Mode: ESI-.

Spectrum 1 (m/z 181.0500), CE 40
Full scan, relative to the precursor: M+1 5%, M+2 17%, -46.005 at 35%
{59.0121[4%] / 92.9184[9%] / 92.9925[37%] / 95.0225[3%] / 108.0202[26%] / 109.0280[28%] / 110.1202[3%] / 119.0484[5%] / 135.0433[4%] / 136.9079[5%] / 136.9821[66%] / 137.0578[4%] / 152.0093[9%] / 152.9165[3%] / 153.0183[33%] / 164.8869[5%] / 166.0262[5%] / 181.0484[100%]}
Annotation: Composition C9H9O4-; not identified further. Retention time: 473 s.

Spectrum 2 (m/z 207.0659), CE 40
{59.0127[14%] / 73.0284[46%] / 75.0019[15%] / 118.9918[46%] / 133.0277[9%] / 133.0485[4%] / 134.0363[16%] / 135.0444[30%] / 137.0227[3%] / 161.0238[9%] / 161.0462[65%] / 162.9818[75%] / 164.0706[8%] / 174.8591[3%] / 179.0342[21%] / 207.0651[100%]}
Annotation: Composition C11H11O4-; not identified further. The spectrum may be mixed. Retention time: 474 s.

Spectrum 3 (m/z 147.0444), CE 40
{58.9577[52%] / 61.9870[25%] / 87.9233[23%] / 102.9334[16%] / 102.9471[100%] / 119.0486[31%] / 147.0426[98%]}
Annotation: Ion formula probably C9H7O2-. May be an in-source fragment. Some main peaks are unassigned, so the spectrum may be mixed. The spectrum may be mixed. Retention time: 474 s.

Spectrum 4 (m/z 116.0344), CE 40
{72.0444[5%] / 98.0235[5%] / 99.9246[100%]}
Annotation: Likely formula C4H7NO3 ([M-H]-, ion C4H6NO3-). The spectrum may be mixed. Retention time: 473 s.

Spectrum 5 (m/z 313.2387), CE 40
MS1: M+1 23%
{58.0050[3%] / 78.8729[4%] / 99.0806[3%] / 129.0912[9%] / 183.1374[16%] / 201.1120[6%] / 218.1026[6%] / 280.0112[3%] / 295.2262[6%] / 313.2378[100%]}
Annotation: A weak lead: FA 18:1;O2, C18H34O4, [M-H]-. Estimated probability 0.67. Retention time: 474 s.
Peaks: m/z 313.2378 C18H33O4- (precursor) | m/z 295.2262 C18H31O3- (H2O lost) | m/z 201.1120 C10H17O4- | m/z 183.1374 C11H19O2- | m/z 129.0912 C7H13O2- | m/z 99.0806 C6H11O-

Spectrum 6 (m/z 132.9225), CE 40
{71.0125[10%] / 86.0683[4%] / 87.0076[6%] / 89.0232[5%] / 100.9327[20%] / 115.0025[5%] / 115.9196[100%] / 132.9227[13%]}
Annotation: No confident match or formula. The spectrum may be mixed. Retention time: 472 s.

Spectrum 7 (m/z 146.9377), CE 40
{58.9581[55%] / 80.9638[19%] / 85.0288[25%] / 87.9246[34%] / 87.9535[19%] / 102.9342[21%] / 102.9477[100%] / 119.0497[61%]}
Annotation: Reads as inorganic or metal-containing ion. Estimated probability 0.65. The spectrum may be mixed. Retention time: 473 s.

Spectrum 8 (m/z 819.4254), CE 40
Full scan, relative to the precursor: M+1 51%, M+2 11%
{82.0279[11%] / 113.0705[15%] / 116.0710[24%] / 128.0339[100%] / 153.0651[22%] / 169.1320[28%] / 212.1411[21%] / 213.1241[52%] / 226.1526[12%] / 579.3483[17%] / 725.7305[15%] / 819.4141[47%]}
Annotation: Likely formula C38H60N8O12 ([M-H]-, ion C38H59N8O12-). Class: Polypeptides. Estimated probability 0.73. Retention time: 471 s.
Peaks: m/z 819.4141 C38H59N8O12- (precursor) | m/z 213.1241 C10H17N2O3- | m/z 212.1411 C15H18N- | m/z 153.0651 C7H9N2O2- | m/z 128.0339 C5H6NO3- | m/z 116.0710 C5H10NO2- | m/z 113.0705 C5H9N2O-

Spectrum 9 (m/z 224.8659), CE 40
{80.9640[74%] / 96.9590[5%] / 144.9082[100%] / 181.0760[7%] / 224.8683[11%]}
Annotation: Reads as inorganic or metal-containing ion. Estimated probability 0.80. Retention time: 474 s.

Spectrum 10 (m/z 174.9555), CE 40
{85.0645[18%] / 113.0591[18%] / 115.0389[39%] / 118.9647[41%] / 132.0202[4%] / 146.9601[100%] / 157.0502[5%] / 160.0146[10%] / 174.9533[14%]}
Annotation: Reads as inorganic or metal-containing ion. A better scan would help confirm this. Estimated probability 0.78. The spectrum may be mixed. Retention time: 471 s.

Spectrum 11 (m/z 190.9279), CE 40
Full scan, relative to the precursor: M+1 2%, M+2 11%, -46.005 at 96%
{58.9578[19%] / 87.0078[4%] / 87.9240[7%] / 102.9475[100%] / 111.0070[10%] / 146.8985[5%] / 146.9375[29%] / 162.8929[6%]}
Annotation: Reads as inorganic or metal-containing ion. Estimated probability 0.80. Retention time: 473 s.

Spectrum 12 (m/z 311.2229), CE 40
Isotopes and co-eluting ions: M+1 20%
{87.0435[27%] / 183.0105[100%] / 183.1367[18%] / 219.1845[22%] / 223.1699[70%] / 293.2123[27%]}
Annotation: Composition C18H31O4-; not identified further. Retention time: 472 s.

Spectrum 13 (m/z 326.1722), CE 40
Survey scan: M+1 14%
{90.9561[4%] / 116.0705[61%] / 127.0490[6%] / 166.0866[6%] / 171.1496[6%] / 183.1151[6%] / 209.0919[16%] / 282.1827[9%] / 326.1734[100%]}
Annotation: Tentative formulas, best first: C15H24N3O5- (82% of fragment height); C13H29NO6P- (75% of fragment height). If right, neutral C15H25N3O5, [M-H]-. Under C15H24N3O5-: assigned ions: 209.0919 C10H13N2O3-, 183.1151 C14H15-, 171.1496 C9H19N2O-, 166.0866 C9H12NO2-, 127.0490 C5H7N2O2-, 116.0705 C5H10NO2-. Retention time: 471 s.

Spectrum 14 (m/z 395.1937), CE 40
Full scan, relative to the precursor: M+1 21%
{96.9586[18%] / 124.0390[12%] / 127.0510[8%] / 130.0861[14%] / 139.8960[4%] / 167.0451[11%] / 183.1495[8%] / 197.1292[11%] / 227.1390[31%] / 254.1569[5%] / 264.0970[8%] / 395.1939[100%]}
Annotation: Likely formula C18H28N4O6 ([M-H]-, ion C18H27N4O6-). This spectrum alone may not be enough to confirm it. Estimated probability 0.70. Retention time: 474 s.
Ranked candidates for C18H28N4O6 [M-H]-: CCC(C)C(NC(=O)C1CCCN1C(=O)CNC(=O)C1CCC(=O)N1)C(=O)O (in silico), p=0.06 | CC(C)CC(NC(=O)C1CCCN1C(=O)CNC(=O)C1CCC(=O)N1)C(=O)O (in silico), p=0.05 | none of these, p=0.89
Peaks: m/z 395.1939 C18H27N4O6- (precursor) | m/z 264.0970 C12H14N3O4- | m/z 227.1390 C11H19N2O3- | m/z 197.1292 C10H17N2O2- | m/z 183.1495 C10H19N2O- | m/z 167.0451 C7H7N2O3- | m/z 130.0861 C6H12NO2- | m/z 127.0510 C5H7N2O2- | m/z 124.0390 C6H6NO2-

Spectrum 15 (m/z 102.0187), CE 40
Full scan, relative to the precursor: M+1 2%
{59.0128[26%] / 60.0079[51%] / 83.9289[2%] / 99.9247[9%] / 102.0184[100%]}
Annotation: Ion formula probably C3H4NO3-. Estimated probability 0.83. Retention time: 472 s.
Peaks: m/z 102.0184 C3H4NO3- (precursor) | m/z 60.0079 CH2NO2- (C2H2O lost) | m/z 59.0128 C2H3O2- (HNCO lost)

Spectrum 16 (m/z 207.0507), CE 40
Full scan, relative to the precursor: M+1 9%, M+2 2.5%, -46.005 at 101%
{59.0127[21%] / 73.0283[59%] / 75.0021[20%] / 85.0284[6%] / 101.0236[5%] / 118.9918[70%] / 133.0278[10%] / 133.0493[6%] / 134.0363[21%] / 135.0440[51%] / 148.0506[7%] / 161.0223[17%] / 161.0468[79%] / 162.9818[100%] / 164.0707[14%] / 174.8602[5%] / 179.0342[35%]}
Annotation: Ion formula probably C7H11O7-. Retention time: 473 s.
